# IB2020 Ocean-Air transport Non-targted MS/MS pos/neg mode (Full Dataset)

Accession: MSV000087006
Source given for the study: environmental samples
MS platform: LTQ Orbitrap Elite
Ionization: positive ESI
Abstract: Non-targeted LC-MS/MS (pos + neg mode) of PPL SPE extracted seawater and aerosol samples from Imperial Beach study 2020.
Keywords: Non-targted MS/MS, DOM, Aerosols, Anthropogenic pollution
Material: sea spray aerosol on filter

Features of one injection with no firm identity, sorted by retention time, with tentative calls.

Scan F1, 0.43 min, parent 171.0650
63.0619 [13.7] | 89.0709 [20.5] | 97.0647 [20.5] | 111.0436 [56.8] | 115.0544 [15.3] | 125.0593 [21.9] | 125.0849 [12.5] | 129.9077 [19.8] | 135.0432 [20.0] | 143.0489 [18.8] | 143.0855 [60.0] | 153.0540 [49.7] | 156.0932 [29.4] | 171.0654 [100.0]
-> Ion formula probably C8H11O4+.

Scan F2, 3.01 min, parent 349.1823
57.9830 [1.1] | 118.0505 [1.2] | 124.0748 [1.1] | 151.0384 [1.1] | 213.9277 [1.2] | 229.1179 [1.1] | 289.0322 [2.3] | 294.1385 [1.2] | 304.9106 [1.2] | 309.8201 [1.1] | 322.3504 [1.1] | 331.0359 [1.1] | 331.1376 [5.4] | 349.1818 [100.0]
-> Ion formula probably C18H23F2N4O+. This scan alone may not settle the call.

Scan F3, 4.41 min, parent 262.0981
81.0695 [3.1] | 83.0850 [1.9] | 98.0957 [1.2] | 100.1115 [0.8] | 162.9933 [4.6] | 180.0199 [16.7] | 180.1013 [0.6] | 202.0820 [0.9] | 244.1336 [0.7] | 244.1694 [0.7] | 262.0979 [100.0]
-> Candidate ion formulas, none certain: C15H17ClNO+, score 0.66; C14H17NO2P+, score 0.09. Under C15H17ClNO+: fragment formulas: 180.0199 C9H7ClNO+, 162.9933 C9H4ClO+, 98.0957 C6H12N+, 83.0850 C6H11+, 81.0695 C6H9+.

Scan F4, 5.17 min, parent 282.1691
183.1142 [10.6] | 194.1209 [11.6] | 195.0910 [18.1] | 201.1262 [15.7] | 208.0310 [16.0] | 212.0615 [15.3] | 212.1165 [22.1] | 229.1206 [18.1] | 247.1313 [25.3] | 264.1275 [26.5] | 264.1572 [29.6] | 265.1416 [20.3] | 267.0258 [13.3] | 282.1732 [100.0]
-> Mass differences fit NH3 to 265.1416, H2O + NH3 to 247.1313.

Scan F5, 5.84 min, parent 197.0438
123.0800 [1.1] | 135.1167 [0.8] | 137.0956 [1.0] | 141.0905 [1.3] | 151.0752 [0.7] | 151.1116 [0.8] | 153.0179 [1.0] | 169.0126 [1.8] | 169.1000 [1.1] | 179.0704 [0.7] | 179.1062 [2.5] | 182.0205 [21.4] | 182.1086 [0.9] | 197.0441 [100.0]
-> Ion formula probably C9H9O5+. (p = 0.61).
Fragment ions: 153.0179 = C7H5O4+ (C2H4O lost); 169.0126 = C7H5O5+ (C2H4 lost); 182.0205 = C8H6O5+•; 197.0441 = C9H9O5+ (precursor)
Chance of each structure for C9H8O5 [M+H]+: COc1c2cc(c(O)c1OC)C(=O)O2: 0.13; 6-hydroxy-4-methoxy-1,3-benzodioxole-5-carbaldehyde, COc1c(C=O)c(O)cc2c1OCO2: 0.04; 4,6-dihydroxy-5-methoxy-1-benzofuran-3-one, COc1c(O)cc2c(c1O)C(=O)CO2: 0.03; other: 0.80

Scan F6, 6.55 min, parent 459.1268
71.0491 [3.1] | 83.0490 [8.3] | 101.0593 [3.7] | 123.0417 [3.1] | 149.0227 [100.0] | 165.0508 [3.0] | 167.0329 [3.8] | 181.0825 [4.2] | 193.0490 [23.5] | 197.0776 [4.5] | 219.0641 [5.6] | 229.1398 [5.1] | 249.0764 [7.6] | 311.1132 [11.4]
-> Ion formula probably C23H23O10+. (p = 0.80).
Fragment ions: 83.0490 = C5H7O+; 149.0227 = C8H5O3+; 193.0490 = C10H9O4+; 219.0641 = C12H11O4+

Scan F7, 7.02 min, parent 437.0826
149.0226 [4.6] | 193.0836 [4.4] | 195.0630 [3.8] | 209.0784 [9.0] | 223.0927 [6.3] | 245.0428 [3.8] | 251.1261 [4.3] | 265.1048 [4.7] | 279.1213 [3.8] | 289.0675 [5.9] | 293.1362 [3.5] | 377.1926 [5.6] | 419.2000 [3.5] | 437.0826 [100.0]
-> Ion formula probably C21H18NaO9+.

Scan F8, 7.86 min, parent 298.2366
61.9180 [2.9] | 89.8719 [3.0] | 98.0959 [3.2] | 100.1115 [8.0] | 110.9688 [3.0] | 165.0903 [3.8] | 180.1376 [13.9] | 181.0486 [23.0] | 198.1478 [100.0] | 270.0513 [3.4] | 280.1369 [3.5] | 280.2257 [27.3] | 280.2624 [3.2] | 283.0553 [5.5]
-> Ion formula probably C17H32NO3+. This ion alone may not settle the call. (p = 0.83).
Fragment ions: 100.1115 = C6H14N+ (C11H18O3 lost); 180.1376 = C11H18NO+ (C6H14O2 lost); 198.1478 = C11H20NO2+ (C6H12O lost); 280.2257 = C17H30NO2+ (H2O lost)

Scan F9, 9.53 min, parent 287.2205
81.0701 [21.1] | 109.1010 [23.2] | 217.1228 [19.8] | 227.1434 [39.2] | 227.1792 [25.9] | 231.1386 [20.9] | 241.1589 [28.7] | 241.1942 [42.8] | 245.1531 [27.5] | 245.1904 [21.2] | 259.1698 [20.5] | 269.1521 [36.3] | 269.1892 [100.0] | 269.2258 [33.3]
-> Ion formula probably C16H31O4+.

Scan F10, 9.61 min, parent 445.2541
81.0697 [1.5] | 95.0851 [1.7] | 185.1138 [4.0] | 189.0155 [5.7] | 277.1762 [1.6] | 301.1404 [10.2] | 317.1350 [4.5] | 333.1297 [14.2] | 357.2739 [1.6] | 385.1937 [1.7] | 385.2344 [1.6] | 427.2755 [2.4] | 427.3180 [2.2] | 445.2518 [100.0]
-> Ion formula probably C24H38NaO6+. (p = 0.89).
Fragment ions: 81.0697 = C6H9+; 95.0851 = C7H11+; 185.1138 = C8H18NaO3+; 189.0155 = C8H6NaO4+; 277.1762 = C15H26NaO3+ (C9H12O3 lost); 301.1404 = C16H22NaO4+ (C8H16O2 lost); 317.1350 = C16H22NaO5+ (C8H16O lost); 333.1297 = C16H22NaO6+ (C8H16 lost); 357.2739 = C22H38NaO2+ (C2O4 lost); 385.2344 = C22H34NaO4+ (C2H4O2 lost); 445.2518 = C24H38NaO6+ (precursor)
